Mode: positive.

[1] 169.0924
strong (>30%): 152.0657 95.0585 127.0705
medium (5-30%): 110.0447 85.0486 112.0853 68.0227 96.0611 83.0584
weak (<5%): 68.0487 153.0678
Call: Neutral losses: NH3 to 152.0657. Observed at 19 s.

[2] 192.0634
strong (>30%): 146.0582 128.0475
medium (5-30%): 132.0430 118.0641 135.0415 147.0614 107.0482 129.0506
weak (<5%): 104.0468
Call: [M+H]+ of C10H9NO3, probably (2-oxo-2,3-dihydro-1H-indol-3-yl)acetic acid, O=C(O)CC1C(O)=Nc2ccccc21. Class: Indoles and derivatives. Observed at 146 s.
Candidates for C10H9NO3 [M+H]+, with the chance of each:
(2-oxo-2,3-dihydro-1H-indol-3-yl)acetic acid, O=C(O)CC1C(O)=Nc2ccccc21 0.88
not listed 0.12
Annotated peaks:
107.0482 C7H7O+ loss of C3H3NO2
118.0641 C8H8N+ loss of C2H2O3
128.0475 C9H6N+ loss of CH2O2 + H2O
132.0430 C8H6NO+ (*C1C(O)=Nc2ccccc21)
135.0415 C8H7O2+ loss of C2H3NO
146.0582 C9H8NO+ loss of CH2O2

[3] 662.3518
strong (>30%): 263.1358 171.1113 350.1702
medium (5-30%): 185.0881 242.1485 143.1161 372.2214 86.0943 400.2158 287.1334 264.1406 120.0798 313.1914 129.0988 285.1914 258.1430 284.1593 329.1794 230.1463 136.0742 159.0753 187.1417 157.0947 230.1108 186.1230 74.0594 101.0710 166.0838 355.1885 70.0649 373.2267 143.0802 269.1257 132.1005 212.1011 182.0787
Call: Small ions: 120.0798 C8H10N+, 101.0710 C4H9N2O+, 86.0943 C5H12N+, 74.0594 C3H8NO+, 70.0649 C4H8N+. Commonly read as 86.0943 (leucine or isoleucine immonium), though other structures fit. Observed at 202 s.

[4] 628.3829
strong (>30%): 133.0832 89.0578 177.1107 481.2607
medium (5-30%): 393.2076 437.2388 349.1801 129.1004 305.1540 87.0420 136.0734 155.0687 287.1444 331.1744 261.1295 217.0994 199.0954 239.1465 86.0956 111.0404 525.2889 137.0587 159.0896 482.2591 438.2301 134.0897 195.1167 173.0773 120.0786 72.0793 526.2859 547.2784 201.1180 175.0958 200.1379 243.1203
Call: Small ions: 89.0578 C4H9O2+, 87.0420 C4H7O2+, 86.0956 C5H12N+, 72.0793 C4H10N+. Commonly read as 89.0578 (polyethylene glycol unit), though other structures fit. Observed at 232 s.

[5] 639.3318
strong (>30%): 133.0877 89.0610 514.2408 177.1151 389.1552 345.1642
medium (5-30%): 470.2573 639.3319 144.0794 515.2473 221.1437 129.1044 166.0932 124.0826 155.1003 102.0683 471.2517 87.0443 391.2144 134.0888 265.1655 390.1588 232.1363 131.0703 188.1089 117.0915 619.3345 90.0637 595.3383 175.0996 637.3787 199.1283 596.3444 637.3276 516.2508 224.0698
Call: Small ions: 144.0794 C10H10N+, 87.0443 C4H7O2+. Observed at 248 s.

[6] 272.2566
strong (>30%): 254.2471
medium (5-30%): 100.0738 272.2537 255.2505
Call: Ion C16H34NO2+, likely [M+H]+ of C16H33NO2; structure open. Observed at 316 s.
Candidates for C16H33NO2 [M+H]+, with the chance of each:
CCCCCCCCCCCCN1CCOC(O)C1 (in silico) 0.11
not listed 0.89
Annotated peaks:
100.0738 C5H10NO+ loss of C11H24O
254.2471 C16H32NO+ loss of H2O
272.2537 C16H34NO2+ (precursor)

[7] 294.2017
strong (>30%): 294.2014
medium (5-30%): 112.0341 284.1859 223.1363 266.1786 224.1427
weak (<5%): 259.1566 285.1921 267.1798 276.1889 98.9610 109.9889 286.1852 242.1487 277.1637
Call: Ion formula C15H29NNaO3+; adduct and structure open. Observed at 375 s.

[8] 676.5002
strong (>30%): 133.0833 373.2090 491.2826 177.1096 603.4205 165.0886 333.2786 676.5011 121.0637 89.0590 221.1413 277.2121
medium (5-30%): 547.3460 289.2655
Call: Ion C36H70NO10+, likely [M+NH4]+ of C36H66O10; structure open. This scan alone may not settle the call. Observed at 464 s.
Annotated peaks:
121.0637 C8H9O+
165.0886 C10H13O2+
277.2121 C18H29O2+
491.2826 C24H43O10+ loss of C12H27N
547.3460 C28H51O10+ loss of C8H19N

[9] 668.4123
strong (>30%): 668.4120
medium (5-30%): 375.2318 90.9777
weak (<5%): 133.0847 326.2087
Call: Tentative composition C36H62NO8S+. This scan alone may not settle the call. Observed at 480 s.

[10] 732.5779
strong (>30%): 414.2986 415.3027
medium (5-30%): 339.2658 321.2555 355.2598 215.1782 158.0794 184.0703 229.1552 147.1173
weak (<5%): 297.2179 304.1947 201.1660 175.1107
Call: Ion C44H78NO7+, likely [M+H]+ of C44H77NO7; structure open. Observed at 542 s.
Candidates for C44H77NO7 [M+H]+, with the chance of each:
CCCCCCC(O)CCCCCCCCCCC(=O)OC1CCC2(C)C(CCC3C2CC(O)C2(C)C(C(C)CCC(=O)NCC(=O)O)CCC32)C1 (in silico) 0.16
not listed 0.84
Annotated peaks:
158.0794 C7H12NO3+
175.1107 C12H15O+
215.1782 C16H23+
229.1552 C16H21O+
297.2179 C21H29O+
321.2555 C24H33+
339.2658 C24H35O+
355.2598 C24H35O2+
414.2986 C26H40NO3+

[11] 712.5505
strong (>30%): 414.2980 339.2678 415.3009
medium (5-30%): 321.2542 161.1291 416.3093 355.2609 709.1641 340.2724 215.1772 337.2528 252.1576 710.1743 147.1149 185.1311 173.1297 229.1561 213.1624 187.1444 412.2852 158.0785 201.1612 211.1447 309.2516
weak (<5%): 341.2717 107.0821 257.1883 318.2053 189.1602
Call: [M+H]+ of C44H73NO6; a weak lead is CCCCCC=CCC=CCCCCCCCC(=O)OC1CCC2(C)C(CCC3C2CC(O)C2(C)C(C(C)CCC(=O)NCC(=O)O)CCC32)C1 or something close to it. Observed at 561 s.
Candidates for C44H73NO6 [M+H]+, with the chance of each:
CCCCCC=CCC=CCCCCCCCC(=O)OC1CCC2(C)C(CCC3C2CC(O)C2(C)C(C(C)CCC(=O)NCC(=O)O)CCC32)C1 0.56
not listed 0.44
Annotated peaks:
147.1149 C11H15+
158.0785 C7H12NO3+
173.1297 C13H17+
185.1311 C14H17+
201.1612 C15H21+
211.1447 C16H19+
213.1624 C16H21+
215.1772 C16H23+
229.1561 C16H21O+
252.1576 C14H22NO3+
257.1883 C18H25O+
318.2053 C19H28NO3+
321.2542 C24H33+
337.2528 C17H37O6+
355.2609 C24H35O2+
414.2980 C26H40NO3+

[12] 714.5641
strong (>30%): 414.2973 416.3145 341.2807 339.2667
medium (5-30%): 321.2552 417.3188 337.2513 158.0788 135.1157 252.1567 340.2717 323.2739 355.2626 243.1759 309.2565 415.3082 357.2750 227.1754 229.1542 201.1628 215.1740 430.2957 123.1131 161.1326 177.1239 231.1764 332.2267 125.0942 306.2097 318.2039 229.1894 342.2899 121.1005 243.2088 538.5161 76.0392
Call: Tentative composition C44H76NO6+. Observed at 583 s.
Candidates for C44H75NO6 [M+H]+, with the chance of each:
CCCCCCCCC=CCCCCCCCC(=O)OC1CCC2(C)C(CCC3C2CC(O)C2(C)C(C(C)CCC(=O)NCC(=O)O)CCC32)C1 (in silico) 0.08
CCCCCCC(O)CC=CCCCCCCCC(=O)OC1CCC2(C)C(CCC3C2CCC2(C)C(C(C)CCC(=O)NCC(=O)O)CCC32)C1 (in silico) 0.06
not listed 0.86
Annotated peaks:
76.0392 C2H6NO2+
121.1005 C9H13+
125.0942 C8H13O+
135.1157 C10H15+
158.0788 C7H12NO3+
201.1628 C15H21+
227.1754 C17H23+
243.2088 C18H27+
252.1567 C14H22NO3+
309.2565 C23H33+
318.2039 C19H28NO3+
321.2552 C24H33+
337.2513 C24H33O+
339.2667 C24H35O+
341.2807 C24H37O+
357.2750 C24H37O2+
414.2973 C26H40NO3+
416.3145 C26H42NO3+
538.5161 C34H68NO3+ loss of C10H8O3

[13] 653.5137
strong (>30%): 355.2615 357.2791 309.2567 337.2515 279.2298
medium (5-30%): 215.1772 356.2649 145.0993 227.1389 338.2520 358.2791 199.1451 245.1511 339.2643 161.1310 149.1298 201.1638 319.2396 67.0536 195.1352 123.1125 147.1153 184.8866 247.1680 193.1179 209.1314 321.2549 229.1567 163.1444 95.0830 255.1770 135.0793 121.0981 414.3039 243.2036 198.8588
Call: Small ions: 161.1310 C12H17+, 147.1153 C11H15+, 145.0993 C11H13+, 67.0536 C5H7+. Observed at 583 s.

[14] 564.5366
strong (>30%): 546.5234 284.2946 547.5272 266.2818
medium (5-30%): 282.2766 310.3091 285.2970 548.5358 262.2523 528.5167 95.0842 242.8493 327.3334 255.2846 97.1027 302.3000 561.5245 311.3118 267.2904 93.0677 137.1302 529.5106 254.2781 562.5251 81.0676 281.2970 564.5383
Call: Neutral losses: H2O to 546.5234. Small ions: 95.0842 C7H11+. Observed at 623 s.

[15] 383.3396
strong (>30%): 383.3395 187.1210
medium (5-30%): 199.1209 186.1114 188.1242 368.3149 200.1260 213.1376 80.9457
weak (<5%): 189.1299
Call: Tentative composition C26H43N2+. Observed at 624 s.
Annotated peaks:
187.1210 C12H15N2+ loss of C14H28
199.1209 C13H15N2+ loss of C13H28
213.1376 C14H17N2+ loss of C12H26
383.3395 C26H43N2+ (precursor)

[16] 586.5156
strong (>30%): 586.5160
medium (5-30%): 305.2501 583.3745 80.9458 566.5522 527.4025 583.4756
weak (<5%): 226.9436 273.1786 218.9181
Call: Ion formula C36H69NNaO3+; adduct and structure open. Another ion of the same compound would help confirm this. Observed at 636 s.

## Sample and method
Species: Homo sapiens
Instrument: maXis
Preparation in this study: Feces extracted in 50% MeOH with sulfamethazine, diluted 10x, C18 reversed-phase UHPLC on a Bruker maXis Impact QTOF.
Run details: method: C18 RP-UHPLC, Bruker maXis Impact; material: feces; extract: 50% methanol; clinical group: HIV infection with opioid and methamphetamine addiction; treatment: no buffer
Dataset: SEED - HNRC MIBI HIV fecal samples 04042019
Keywords: CMI, SEED, HIV, fecal, Human
Repository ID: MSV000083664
